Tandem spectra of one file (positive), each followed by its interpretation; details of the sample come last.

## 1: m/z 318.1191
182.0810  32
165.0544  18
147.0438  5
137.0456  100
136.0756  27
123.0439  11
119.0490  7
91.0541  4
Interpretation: Formula candidates: C14H16N5O4+ (100% of fragment height). The first would be C14H15N5O4 as [M+H]+. Assuming C14H16N5O4+: main product ions: 182.0810 C9H12NO3+, 165.0544 C9H9O3+, 147.0438 C9H7O2+, 137.0456 C5H5N4O+, 136.0756 C8H10NO+, 123.0439 C7H7O2+, 119.0490 C8H7O+. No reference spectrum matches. RT = 0.4 min

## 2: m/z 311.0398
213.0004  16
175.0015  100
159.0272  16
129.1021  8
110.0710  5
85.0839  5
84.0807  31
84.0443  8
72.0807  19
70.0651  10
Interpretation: By mass alone: 110.0710 C5H8N3+, 84.0807 C5H10N+, 84.0443 C4H6NO+, 72.0807 C4H10N+, 70.0651 C4H8N+. Commonly read as 84.0807 (lysine or pipecolate immonium), though other structures fit. No confident formula. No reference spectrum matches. RT = 0.4 min

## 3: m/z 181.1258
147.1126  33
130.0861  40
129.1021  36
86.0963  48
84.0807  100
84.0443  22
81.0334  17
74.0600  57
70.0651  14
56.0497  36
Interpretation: No confident formula. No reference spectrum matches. RT = 0.4 min

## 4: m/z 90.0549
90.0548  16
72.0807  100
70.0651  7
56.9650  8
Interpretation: Ion formula C3H8NO2+; adduct and structure open. Some main peaks are unassigned, so the spectrum may be mixed. RT = 0.4 min

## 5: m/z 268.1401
137.0456  100 (C5H5N4O+)
132.1018  13 (C6H14NO2+)
86.0963  20 (C5H12N+)
Interpretation: Likely formula C11H17N5O3 ([M+H]+, ion C11H18N5O3+). Likely class: Carboxylic acids and derivatives. Estimated probability 0.90. RT = 0.4 min

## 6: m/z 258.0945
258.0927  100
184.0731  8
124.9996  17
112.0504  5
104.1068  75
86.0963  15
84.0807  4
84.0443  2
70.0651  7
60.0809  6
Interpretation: Formula candidates: C15H16NOS+ (57% of fragment height); C9H17NNaO6+ (80% of fragment height). The first would be C15H15NOS as [M+H]+. Assuming C15H16NOS+: fragments: 84.0807 C5H10N+, 70.0651 C4H8N+, 60.0809 C3H10N+. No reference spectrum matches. RT = 0.4 min

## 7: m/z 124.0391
124.0391  100 (C6H6NO2+ precursor)
97.0475  1
96.0442  8 (C5H6NO+)
81.0527  2
80.0493  11 (C5H6N+)
78.0337  2 (C5H4N+)
Interpretation: Likely nicotinic acid, O=C(O)c1cccnc1 (C6H5NO2, [M+H]+). Estimated probability 0.87. RT = 0.4 min.
Structure candidates for C6H5NO2 [M+H]+, most likely first: nicotinic acid, O=C(O)c1cccnc1: 0.87 | none of these: 0.13

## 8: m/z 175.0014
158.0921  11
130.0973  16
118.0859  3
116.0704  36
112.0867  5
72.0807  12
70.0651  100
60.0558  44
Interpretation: No confident formula. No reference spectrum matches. RT = 0.4 min

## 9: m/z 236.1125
204.0863  35 (C8H14NO5+)
186.0758  34 (C8H12NO4+)
144.0653  48 (C6H10NO3+)
138.0548  54 (C7H8NO2+)
126.0547  100 (C6H8NO2+)
110.0711  19
98.0599  19 (C5H8NO+)
96.0442  23 (C5H6NO+)
84.0443  70 (C4H6NO+)
60.0446  39 (C2H6NO+)
Interpretation: [M+H]+ of C9H17NO6; probably Methyl 2-acetamido-2-deoxy-glucopyranoside, COC1OC(CO)C(O)C(O)C1NC(C)=O or a near isomer. Likely class: Organooxygen compounds. Estimated probability 0.83. RT = 0.4 min.
Structure candidates for C9H17NO6 [M+H]+, most likely first: Methyl 2-acetamido-2-deoxy-glucopyranoside, COC1OC(CO)C(O)C(O)C1NC(C)=O: 0.29 | COC1OC(CO)C(O)C(NC(C)=O)C1O: 0.04 | COC1OC(C(O)CO)C(O)C1NC(C)=O: 0.03 | none of these: 0.64

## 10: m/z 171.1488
171.1489  100 (C9H19N2O+ precursor)
125.0707  22
100.0755  21 (C5H10NO+)
89.0708  70 (C3H9N2O+)
84.0806  44 (C5H10N+)
83.0854  29 (C6H11+)
72.0807  49 (C4H10N+)
72.0443  90 (C3H6NO+)
69.0699  29 (C5H9+)
55.0545  50 (C4H7+)
Interpretation: Likely formula C9H18N2O ([M+H]+, ion C9H19N2O+). Estimated probability 0.79. RT = 0.5 min.
Structure candidates for C9H18N2O [M+H]+, most likely first: 3-Cyclohexyl-1,1-dimethylurea, CN(C)C(=O)NC1CCCCC1: 0.15 | none of these: 0.85

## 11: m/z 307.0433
307.0434  100 (C10H12KN4O5+ precursor)
231.0432  3
177.0327  2
175.0015  41 (C5H4KN4O+)
130.0498  8 (C5H8NO3+)
86.0960  2
84.0806  2 (C5H10N+)
84.0443  15 (C4H6NO+)
76.0393  2 (C2H6NO2+)
70.0651  3 (C4H8N+)
Interpretation: Likely Inosine, O=c1nc[nH]c2c1ncn2C1OC(CO)C(O)C1O (C10H12N4O5, [M+K]+). Likely class: Purine nucleosides. Another ion of the same compound would help confirm this. Estimated probability 0.82. RT = 0.5 min

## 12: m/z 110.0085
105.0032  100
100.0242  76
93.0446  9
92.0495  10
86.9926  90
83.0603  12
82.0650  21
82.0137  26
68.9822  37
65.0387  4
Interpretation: Likely magnesium adduct ion: MgC3H4NO2+. Estimated probability 0.96. RT = 0.5 min

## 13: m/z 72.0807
72.0807  100 (C4H10N+ precursor)
57.0575  24
56.0497  4 (C3H6N+)
55.0545  90 (C4H7+)
53.0389  4
Interpretation: Ion formula C4H10N+; adduct and structure open. Estimated probability 1.00. RT = 0.5 min

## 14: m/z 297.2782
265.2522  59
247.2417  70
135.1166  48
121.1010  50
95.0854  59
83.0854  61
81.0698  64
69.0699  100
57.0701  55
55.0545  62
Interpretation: Mass differences fit CH4O to 265.2522. By mass alone: 95.0854 C7H11+, 83.0854 C6H11+, 81.0698 C6H9+, 69.0699 C5H9+, 57.0701 C4H9+, 55.0545 C4H7+. No confident formula. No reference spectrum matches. RT = 0.5 min

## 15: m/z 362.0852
362.0856  6 (C11H17N5O7P+ precursor)
152.0565  36 (C5H6N5O+)
136.0616  100 (C5H6N5+)
97.0283  11 (C5H5O2+)
81.0334  10 (C5H5O+)
Interpretation: Likely formula C11H16N5O7P ([M+H]+, ion C11H17N5O7P+). Estimated probability 0.93. RT = 0.5 min.
Structure candidates for C11H16N5O7P [M+H]+, most likely first: COP(=O)(O)OCC1OC(n2cnc3c(N)ncnc32)C(O)C1O: 0.30 | 2'-O-methyladenosine 5'-monophosphate, COC1C(O)C(COP(=O)(O)O)OC1n1cnc2c(N)ncnc21: 0.06 | none of these: 0.64

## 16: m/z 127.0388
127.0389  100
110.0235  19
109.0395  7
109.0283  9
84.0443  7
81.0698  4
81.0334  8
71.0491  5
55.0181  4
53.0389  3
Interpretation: Mass differences fit H2O to 109.0283, CH2O2 to 81.0334, C2H2O3 to 53.0389. By mass alone: 109.0283 C6H5O2+, 81.0334 C5H5O+, 71.0491 C4H7O+, 55.0181 C3H3O+, 53.0389 C4H5+. No confident formula. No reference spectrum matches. RT = 0.6 min

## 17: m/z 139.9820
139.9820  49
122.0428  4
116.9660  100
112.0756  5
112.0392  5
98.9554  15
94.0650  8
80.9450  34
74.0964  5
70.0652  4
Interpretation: Likely inorganic or metal-containing ion. Estimated probability 0.80. RT = 0.6 min

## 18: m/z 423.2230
423.2248  48 (C20H31N4O6+ precursor)
405.2125  44 (C20H29N4O5+)
186.0912  14 (C12H12NO+)
147.1126  33 (C6H15N2O2+)
130.0862  36 (C6H12NO2+)
129.1021  28 (C6H13N2O+)
120.0807  100 (C8H10N+)
84.0807  83 (C5H10N+)
84.0443  22 (C4H6NO+)
70.0652  15 (C4H8N+)
Interpretation: [M+H]+ of C20H30N4O6; probably glutamylphenylalanyllysine, NCCCCC(NC(=O)C(Cc1ccccc1)NC(=O)C(N)CCC(=O)O)C(=O)O or a near isomer. Likely class: Polypeptides. Estimated probability 0.71. RT = 0.6 min.
Structure candidates for C20H30N4O6 [M+H]+, most likely first: glutamylphenylalanyllysine, NCCCCC(NC(=O)C(Cc1ccccc1)NC(=O)C(N)CCC(=O)O)C(=O)O: 0.71 | none of these: 0.29

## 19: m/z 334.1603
217.0818  37 (C8H13N2O5+)
201.1232  50 (C9H17N2O3+)
189.0870  28 (C7H13N2O4+)
173.1283  55 (C8H17N2O2+)
86.0963  100 (C5H12N+)
84.0807  22 (C5H10N+)
84.0443  31 (C4H6NO+)
72.0808  36 (C4H10N+)
70.0652  24 (C4H8N+)
60.0446  46 (C2H6NO+)
Interpretation: [M+H]+ of C13H23N3O7; a weak lead is Asp-Ser-Ile, CCC(C)C(NC(=O)C(CO)NC(=O)C(N)CC(=O)O)C(=O)O or something close to it. Estimated probability 0.50. RT = 0.6 min

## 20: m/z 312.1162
312.1161  100 (C11H19N3NaO6+ precursor)
267.1698  2
241.0792  44 (C8H14N2NaO5+)
223.0687  4 (C8H12N2NaO4+)
154.0471  3 (C5H9NNaO3+)
128.0316  11 (C3H7NNaO3+)
110.0711  4 (C5H8N3+)
84.0807  3 (C5H10N+)
84.0443  3 (C4H6NO+)
70.0651  6 (C4H8N+)
Interpretation: Likely formula C11H19N3O6 ([M+Na]+, ion C11H19N3NaO6+). Estimated probability 0.87. RT = 0.6 min

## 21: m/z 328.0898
328.0901  100 (C11H19KN3O6+ precursor)
213.0874  5 (C9H13N2O4+)
136.0756  4 (C8H10NO+)
120.0806  4 (C8H10N+)
116.0704  5 (C5H10NO2+)
110.0711  12 (C5H8N3+)
84.0807  12 (C5H10N+)
84.0443  6 (C4H6NO+)
72.0808  6 (C4H10N+)
70.0651  34 (C4H8N+)
Interpretation: Likely formula C11H19N3O6 ([M+K]+, ion C11H19KN3O6+). Another ion of the same compound would help confirm this. Estimated probability 0.78. RT = 0.6 min

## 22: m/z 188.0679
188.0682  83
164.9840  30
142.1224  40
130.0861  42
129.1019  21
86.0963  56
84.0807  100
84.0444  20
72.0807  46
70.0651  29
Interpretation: Ion formula C9H11NNaO2+; adduct and structure open. Another ion of the same compound would help confirm this. RT = 0.7 min

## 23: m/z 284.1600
284.1602  9 (C13H22N3O4+ precursor)
187.1075  9 (C8H15N2O3+)
169.0969  32 (C8H13N2O2+)
152.0565  11
141.1021  27 (C7H13N2O+)
116.0704  38 (C5H10NO2+)
110.0711  8 (C5H8N3+)
84.0807  6 (C5H10N+)
84.0442  4
70.0651  100 (C4H8N+)
Interpretation: [M+H]+ of C13H21N3O4; probably Pro-Ala-Pro, CC(NC(=O)C1CCCN1)C(=O)N1CCCC1C(=O)O or a near isomer. Estimated probability 0.72. RT = 0.7 min.
Structure candidates for C13H21N3O4 [M+H]+, most likely first: Pro-Ala-Pro, CC(NC(=O)C1CCCN1)C(=O)N1CCCC1C(=O)O: 0.72 | Ala-Pro-Pro, CC(N)C(=O)N1CCCC1C(=O)N1CCCC1C(=O)O: 0.04 | none of these: 0.24

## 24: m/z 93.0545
91.0542  17
75.0440  7 (C3H7O2+)
57.0338  100 (C3H5O+)
53.0389  11
Interpretation: Tentatively Glycerol, OCC(O)CO (C3H8O3, [M+H]+). Likely class: Organooxygen compounds. Estimated probability 0.57. RT = 0.7 min.
Structure candidates for C3H8O3 [M+H]+, most likely first: Glycerol, OCC(O)CO: 0.57 | none of these: 0.43

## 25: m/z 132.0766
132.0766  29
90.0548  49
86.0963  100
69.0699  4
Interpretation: Ion formula C4H10N3O2+; adduct and structure open. Some main peaks are unassigned, so the spectrum may be mixed. RT = 0.7 min

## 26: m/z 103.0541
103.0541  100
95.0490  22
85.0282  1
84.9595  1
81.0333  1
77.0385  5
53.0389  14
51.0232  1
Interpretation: Ion formula C8H7+; adduct and structure open. RT = 0.7 min

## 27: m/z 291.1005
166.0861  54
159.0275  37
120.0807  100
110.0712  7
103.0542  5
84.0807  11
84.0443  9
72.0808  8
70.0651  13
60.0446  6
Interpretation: By mass alone: 120.0807 C8H10N+, 110.0712 C5H8N3+, 84.0807 C5H10N+, 84.0443 C4H6NO+, 72.0808 C4H10N+, 70.0651 C4H8N+, 60.0446 C2H6NO+. Commonly read as 120.0807 (phenylalanine immonium), though other structures fit. No confident formula. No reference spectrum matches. RT = 0.7 min

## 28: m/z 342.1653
342.1653  9 (C15H24N3O6+ precursor)
227.1023  44 (C10H15N2O4+)
199.1075  21 (C9H15N2O3+)
116.0704  16 (C5H10NO2+)
84.0443  5 (C4H6NO+)
70.0651  100 (C4H8N+)
Interpretation: [M+H]+ of C15H23N3O6; probably Pro-Glu-Pro, O=C(O)CCC(NC(=O)C1CCCN1)C(=O)N1CCCC1C(=O)O or a near isomer. Estimated probability 0.73. RT = 0.7 min.
Structure candidates for C15H23N3O6 [M+H]+, most likely first: Pro-Glu-Pro, O=C(O)CCC(NC(=O)C1CCCN1)C(=O)N1CCCC1C(=O)O: 0.73 | none of these: 0.27

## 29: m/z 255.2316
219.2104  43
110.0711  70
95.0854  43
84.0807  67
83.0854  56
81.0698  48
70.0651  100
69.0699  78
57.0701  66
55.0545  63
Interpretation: Mass differences fit 2 H2O to 219.2104. By mass alone: 95.0854 C7H11+, 83.0854 C6H11+, 81.0698 C6H9+, 69.0699 C5H9+, 57.0701 C4H9+, 55.0545 C4H7+. No confident formula. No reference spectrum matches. RT = 0.7 min

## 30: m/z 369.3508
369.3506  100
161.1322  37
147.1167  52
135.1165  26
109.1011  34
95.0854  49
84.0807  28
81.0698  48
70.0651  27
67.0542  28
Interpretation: By mass alone: 161.1322 C12H17+, 147.1167 C11H15+, 135.1165 C10H15+, 109.1011 C8H13+, 95.0854 C7H11+, 84.0807 C5H10N+, 81.0698 C6H9+, 70.0651 C4H8N+, 67.0542 C5H7+. Commonly read as 84.0807 (lysine or pipecolate immonium), 70.0651 (proline immonium), though other structures fit. No confident formula. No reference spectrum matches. RT = 0.7 min

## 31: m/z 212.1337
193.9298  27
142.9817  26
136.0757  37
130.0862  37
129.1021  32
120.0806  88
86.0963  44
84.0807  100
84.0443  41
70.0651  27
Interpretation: No confident formula. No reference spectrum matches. RT = 0.7 min

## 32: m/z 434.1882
434.1881  100 (C17H32N5O4S2+ precursor)
201.0689  17
169.0968  26 (C8H13N2O2+)
159.0583  7 (C6H11N2OS+)
127.0863  28 (C6H11N2O+)
112.1118  8 (C7H14N+)
112.0391  10 (C5H6NO2+)
84.0806  9 (C5H10N+)
72.0807  25 (C4H10N+)
70.0651  9 (C4H8N+)
Interpretation: Likely formula C17H31N5O4S2 ([M+H]+, ion C17H32N5O4S2+). Estimated probability 0.85. RT = 0.7 min

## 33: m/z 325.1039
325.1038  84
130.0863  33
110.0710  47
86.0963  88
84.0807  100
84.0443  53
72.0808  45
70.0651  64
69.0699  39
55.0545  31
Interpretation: By mass alone: 130.0863 C6H12NO2+, 110.0710 C5H8N3+, 86.0963 C5H12N+, 84.0807 C5H10N+, 84.0443 C4H6NO+, 72.0808 C4H10N+, 70.0651 C4H8N+, 69.0699 C5H9+, 55.0545 C4H7+. Commonly read as 110.0710 (histidine immonium), 86.0963 (leucine or isoleucine immonium), 84.0807 (lysine or pipecolate immonium), though other structures fit. Formula candidates: C15H13N6O3+ (87% of fragment height). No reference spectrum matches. RT = 0.8 min

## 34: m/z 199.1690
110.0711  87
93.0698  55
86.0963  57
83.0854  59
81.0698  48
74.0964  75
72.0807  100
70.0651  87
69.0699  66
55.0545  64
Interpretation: By mass alone: 83.0854 C6H11+, 81.0698 C6H9+, 69.0699 C5H9+, 55.0545 C4H7+. No confident formula. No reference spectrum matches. RT = 0.8 min

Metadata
MS platform: Q Exactive
Preparation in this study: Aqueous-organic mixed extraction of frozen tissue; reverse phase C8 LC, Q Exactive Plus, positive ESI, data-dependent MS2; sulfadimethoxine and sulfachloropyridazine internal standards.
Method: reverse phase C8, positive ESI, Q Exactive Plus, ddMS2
Run type: pooled QC
Title: Mice GIMap Large-Intestine Positive
Accession: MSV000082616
